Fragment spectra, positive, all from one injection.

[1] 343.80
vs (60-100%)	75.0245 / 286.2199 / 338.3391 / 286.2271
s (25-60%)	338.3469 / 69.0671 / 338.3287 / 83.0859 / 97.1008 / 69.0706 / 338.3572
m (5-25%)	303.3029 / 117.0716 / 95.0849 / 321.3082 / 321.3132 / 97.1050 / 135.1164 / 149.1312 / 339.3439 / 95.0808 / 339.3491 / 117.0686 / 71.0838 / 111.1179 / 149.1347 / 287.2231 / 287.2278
Small ions: 97.1008 C7H13+, 83.0859 C6H11+. tR 16.6 min.

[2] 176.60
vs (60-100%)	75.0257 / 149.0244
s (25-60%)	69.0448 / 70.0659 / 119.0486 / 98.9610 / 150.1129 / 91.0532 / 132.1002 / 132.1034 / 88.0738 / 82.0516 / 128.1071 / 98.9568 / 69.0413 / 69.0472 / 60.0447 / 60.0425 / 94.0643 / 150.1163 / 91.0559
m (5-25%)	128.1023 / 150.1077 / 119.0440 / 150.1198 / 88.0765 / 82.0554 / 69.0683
Not annotated. tR 16.6 min.

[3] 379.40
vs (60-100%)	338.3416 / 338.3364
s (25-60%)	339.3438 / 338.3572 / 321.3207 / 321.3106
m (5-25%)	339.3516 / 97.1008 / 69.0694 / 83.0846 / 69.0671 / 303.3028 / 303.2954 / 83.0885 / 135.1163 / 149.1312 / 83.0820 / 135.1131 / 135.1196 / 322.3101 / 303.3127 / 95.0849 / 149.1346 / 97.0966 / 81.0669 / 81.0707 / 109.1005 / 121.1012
Small ions: 135.1131 C5H15N2O2+, 121.1012 C9H13+, 97.1008 C7H13+. tR 16.6 min.

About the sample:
Organism listed for the study: Water
Study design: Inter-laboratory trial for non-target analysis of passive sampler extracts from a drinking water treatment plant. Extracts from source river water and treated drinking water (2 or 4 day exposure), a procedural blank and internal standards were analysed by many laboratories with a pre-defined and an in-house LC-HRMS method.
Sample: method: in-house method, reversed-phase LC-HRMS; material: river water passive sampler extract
Tags: Network
